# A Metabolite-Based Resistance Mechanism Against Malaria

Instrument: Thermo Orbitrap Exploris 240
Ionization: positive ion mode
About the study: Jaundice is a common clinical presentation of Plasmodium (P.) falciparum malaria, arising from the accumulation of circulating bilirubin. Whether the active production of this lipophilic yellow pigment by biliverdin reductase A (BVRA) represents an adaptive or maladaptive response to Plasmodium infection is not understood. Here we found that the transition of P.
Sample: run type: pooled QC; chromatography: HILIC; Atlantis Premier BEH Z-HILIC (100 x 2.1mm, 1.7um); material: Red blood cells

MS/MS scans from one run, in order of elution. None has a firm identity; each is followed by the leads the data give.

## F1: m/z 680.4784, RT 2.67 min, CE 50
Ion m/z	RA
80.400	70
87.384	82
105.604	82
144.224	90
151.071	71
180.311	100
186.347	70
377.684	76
Tentative composition C42H67NO4P+. This ion alone may not settle the call. Much of the strong signal is not assigned to this ion.

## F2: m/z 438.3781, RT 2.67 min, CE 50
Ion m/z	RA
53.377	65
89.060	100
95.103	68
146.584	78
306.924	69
Tentative composition C23H52NO6+. A better scan would help confirm this. Much of the strong signal is not assigned to this ion.

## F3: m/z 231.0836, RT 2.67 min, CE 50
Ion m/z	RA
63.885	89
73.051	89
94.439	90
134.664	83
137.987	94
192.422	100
The ion is C8H16NaO6+. This ion alone may not settle the call. Much of the strong signal is not assigned to this ion.

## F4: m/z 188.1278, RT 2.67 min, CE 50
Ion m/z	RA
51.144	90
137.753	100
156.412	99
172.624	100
Tentative composition C9H18NO3+. A better scan would help confirm this. Much of the strong signal is not assigned to this ion.

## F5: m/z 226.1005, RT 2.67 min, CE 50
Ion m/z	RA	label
94.558	31
137.626	33
170.603	29
211.078	100	C9H13N3OS+•
226.101	31	C10H16N3OS+ (precursor)
Ion C10H16N3OS+, likely [M+H]+ of C10H15N3OS; structure open. A better scan would help confirm this. Estimated probability 0.91. The spectrum may be mixed.

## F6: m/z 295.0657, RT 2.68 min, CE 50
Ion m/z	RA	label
125.986	8
129.150	8
159.028	100	C5H4N4NaO+
169.850	7
173.973	7
Tentative composition C10H8N8NaO2+. A better scan would help confirm this. Estimated probability 0.81.

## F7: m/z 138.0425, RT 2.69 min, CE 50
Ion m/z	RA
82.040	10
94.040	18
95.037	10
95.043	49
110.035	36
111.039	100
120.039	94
Small ions: 110.035 C4H4N3O+, 94.040 C4H4N3+, 82.040 C3H4N3+. No confident formula. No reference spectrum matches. The spectrum may be mixed.

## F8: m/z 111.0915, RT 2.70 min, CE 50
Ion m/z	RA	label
44.696	3
70.065	22	C4H8N+ loss of C2H3N
77.761	2
111.092	100	C6H11N2+ (precursor)
The ion is C6H11N2+. A better scan would help confirm this. Estimated probability 0.97.

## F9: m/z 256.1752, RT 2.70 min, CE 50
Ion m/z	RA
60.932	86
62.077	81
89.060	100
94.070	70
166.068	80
The ion is C10H26NO6+. This ion alone may not settle the call. Much of the strong signal is not assigned to this ion.

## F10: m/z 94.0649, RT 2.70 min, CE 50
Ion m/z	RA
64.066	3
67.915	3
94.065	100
The ion is C6H8N+. A better scan would help confirm this.

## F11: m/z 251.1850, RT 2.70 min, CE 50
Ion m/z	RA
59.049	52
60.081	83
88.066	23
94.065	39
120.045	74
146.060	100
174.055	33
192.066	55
The ion is C12H27O5+. A better scan would help confirm this. Much of the strong signal is not assigned to this ion. The spectrum may be mixed.

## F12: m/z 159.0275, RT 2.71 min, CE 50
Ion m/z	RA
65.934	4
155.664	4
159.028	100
Tentative composition C5H4N4NaO+. A better scan would help confirm this.

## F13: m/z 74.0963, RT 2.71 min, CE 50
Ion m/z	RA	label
46.065	12	C2H8N+ loss of C2H4
57.070	3	C4H9+ loss of NH3
70.939	1
71.657	1
74.096	100	C4H12N+ (precursor)
The ion is C4H12N+. May be an in-source fragment. Estimated probability 1.00.

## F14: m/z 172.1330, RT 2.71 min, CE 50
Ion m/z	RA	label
55.054	27	C4H7+
57.613	21
67.054	100	C5H7+
73.372	22
85.724	19
109.101	45	C8H13+ loss of CH5NO2
The ion is C9H18NO2+. Estimated probability 1.00.

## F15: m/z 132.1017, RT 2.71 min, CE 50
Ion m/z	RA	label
44.050	12	C2H6N+ loss of C4H8O2
69.070	7	C5H9+ loss of CH5NO2
86.096	100	C5H12N+ loss of CH2O2
88.076	8	C4H10NO+ loss of C2H4O
132.102	9	C6H14NO2+ (precursor)
[M+H]+ of C6H13NO2; probably Leucine, CC(C)CC(N)C(=O)O or a near isomer. Class: Carboxylic acids and derivatives. Estimated probability 0.82.
Structure candidates for C6H13NO2 [M+H]+, most likely first: Leucine, CC(C)CC(N)C(=O)O, p=82%; not listed, p=18%

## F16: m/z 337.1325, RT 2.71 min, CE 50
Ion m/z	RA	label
84.063	21
109.076	36	C6H9N2+
115.152	18
137.017	96	C6H5N2S+
168.059	100	C7H10N3S+
322.109	71	C14H18N4O3S+•
337.134	69	C15H21N4O3S+ (precursor)
Tentative composition C15H21N4O3S+. Estimated probability 0.69.

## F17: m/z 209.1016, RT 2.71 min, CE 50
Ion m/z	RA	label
89.060	81	C4H9O2+
103.006	77
103.039	100	C4H7O3+
206.646	79
The ion is C8H17O6+. Estimated probability 0.98.
Structure candidates for C8H16O6 [M+H]+, most likely first: 3-hydroxy-1,4,4,4-tetramethoxybutan-2-one, COCC(=O)C(O)C(OC)(OC)OC, p=10%; 2-[2-(2-hydroxyethoxy)ethoxy]ethyl 2-hydroxyacetate, O=C(CO)OCCOCCOCCO, p=4%; not listed, p=86%

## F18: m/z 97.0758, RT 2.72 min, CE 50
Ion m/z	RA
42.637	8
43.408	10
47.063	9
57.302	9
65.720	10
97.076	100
The ion is C5H9N2+. A better scan would help confirm this.

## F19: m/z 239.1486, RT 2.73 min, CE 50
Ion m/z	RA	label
58.481	13
65.422	11
89.059	100	C4H9O2+
110.353	13
133.086	15	C6H13O3+
The ion is C10H23O6+. A better scan would help confirm this. Estimated probability 0.97.
Structure candidates for C10H22O6 [M+H]+, most likely first: pentaethylene glycol, OCCOCCOCCOCCOCCO, p=43%; not listed, p=57%

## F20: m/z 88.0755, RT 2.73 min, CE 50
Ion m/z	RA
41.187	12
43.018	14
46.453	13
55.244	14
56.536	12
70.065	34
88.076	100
Ion C4H10NO+, likely [M+H]+ of C4H9NO; structure open.

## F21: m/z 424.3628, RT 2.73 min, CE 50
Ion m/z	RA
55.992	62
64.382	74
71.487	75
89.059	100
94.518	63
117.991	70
Tentative composition C22H50NO6+. A better scan would help confirm this. Much of the strong signal is not assigned to this ion.

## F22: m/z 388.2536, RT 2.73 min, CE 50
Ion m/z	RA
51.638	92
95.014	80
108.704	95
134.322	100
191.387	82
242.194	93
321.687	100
Tentative composition C16H38NO9+. A better scan would help confirm this. Much of the strong signal is not assigned to this ion.

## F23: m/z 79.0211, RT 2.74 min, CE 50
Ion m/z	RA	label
42.034	4
46.995	1	CH3S+ loss of CH4O
61.011	9	C2H5S+ loss of H2O
62.018	2
62.990	1	CH3OS+ loss of CH4
63.998	19
79.021	100	C2H7OS+ (precursor)
Likely Dimethyl sulfoxide, C[S+](C)[O-] (C2H6OS, [M+H]+). Estimated probability 0.77.
Structure candidates for C2H6OS [M+H]+, most likely first: Dimethyl sulfoxide, C[S+](C)[O-], p=77%; not listed, p=23%

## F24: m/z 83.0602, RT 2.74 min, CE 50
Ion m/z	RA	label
42.034	100	C2H4N+ loss of C2H3N
83.060	22	C4H7N2+ (precursor)
The ion is C4H7N2+. A better scan would help confirm this. Estimated probability 0.98.

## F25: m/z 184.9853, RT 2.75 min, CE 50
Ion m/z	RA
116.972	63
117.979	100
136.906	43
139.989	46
Reads as inorganic or metal-containing ion. Estimated probability 0.65.
